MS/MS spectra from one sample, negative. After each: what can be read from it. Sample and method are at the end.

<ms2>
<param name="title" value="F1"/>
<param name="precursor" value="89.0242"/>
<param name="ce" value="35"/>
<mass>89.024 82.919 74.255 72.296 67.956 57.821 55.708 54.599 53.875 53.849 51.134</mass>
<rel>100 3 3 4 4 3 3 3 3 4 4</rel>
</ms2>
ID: Composition C3H5O3-; not identified further. This scan alone may not settle the call. RT = 11.5 min

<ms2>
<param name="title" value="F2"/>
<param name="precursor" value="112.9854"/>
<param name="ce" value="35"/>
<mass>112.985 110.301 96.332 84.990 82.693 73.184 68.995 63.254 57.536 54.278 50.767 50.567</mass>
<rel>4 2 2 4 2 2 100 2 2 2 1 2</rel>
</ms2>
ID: [M-H]- of C2HF3O2, probably Trifluoroacetic acid, O=C(O)C(F)(F)F. Class: Carboxylic acids and derivatives. RT = 11.5 min.
Peak assignments: 68.995: CF3-; 112.985: C2F3O2- precursor
Candidates for C2HF3O2 [M-H]-, with the chance of each: 81% Trifluoroacetic acid, O=C(O)C(F)(F)F; 19% something else

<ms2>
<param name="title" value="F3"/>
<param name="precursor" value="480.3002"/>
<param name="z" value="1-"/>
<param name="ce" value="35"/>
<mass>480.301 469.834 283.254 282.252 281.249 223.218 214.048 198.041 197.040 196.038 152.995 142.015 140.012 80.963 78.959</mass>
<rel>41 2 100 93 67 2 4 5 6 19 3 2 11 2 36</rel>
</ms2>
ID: Best ion formula, uncertain: C23H45NO7P-. What was isolated is the M+2 isotope of that ion. RT = 11.4 min

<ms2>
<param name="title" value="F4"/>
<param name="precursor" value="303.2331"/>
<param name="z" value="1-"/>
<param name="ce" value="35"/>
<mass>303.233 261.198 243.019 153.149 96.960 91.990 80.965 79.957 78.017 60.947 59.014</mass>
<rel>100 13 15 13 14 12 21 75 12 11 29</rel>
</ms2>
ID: Composition C20H31O2-; not identified further. This scan alone may not settle the call. Much of the strong signal is not assigned to this ion. RT = 11.5 min

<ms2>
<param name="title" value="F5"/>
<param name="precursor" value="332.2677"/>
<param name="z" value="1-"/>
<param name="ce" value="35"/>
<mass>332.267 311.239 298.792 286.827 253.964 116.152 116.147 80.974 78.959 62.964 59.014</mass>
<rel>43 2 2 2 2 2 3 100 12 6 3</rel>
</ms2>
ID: Composition C22H35O2-; not identified further. What was isolated is the M+1 isotope of that ion. RT = 11.4 min

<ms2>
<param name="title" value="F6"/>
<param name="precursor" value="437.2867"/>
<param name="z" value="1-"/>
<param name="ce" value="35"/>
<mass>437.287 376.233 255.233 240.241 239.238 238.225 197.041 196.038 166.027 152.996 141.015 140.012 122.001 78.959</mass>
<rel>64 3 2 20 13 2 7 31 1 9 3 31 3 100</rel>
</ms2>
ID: Composition C21H43NO6P-; not identified further. Class: Glycerophospholipids. What was isolated is the M+1 isotope of that ion. RT = 11.5 min

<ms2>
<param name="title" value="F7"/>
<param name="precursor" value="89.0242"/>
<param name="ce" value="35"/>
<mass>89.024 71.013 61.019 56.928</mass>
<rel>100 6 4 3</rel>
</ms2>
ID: Best ion formula, uncertain: C3H5O3-. RT = 11.4 min

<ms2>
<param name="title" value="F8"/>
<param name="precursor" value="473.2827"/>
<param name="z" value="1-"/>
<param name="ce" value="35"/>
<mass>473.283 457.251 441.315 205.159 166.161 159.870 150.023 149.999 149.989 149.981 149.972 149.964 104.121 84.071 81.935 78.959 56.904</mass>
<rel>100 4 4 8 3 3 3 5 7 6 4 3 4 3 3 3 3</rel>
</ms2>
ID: Best ion formula, uncertain: C28H42O4P-. This scan alone may not settle the call. RT = 11.5 min

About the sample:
Source: Homo sapiens
Acquired on: Thermo Fusion Tribrid Orbitrap
Preparation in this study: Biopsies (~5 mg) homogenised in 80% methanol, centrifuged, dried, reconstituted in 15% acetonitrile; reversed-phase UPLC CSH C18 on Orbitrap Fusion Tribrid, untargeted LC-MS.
Clinical group: ulcerative colitis
Treatment: after FMT-AID
Material: colon biopsy
Run details: chromatography: Reversed phase; ACQUITY UPLC CSH C18 (100 x 1 mm, 1.7 um); factor: Post-FMT
Dataset: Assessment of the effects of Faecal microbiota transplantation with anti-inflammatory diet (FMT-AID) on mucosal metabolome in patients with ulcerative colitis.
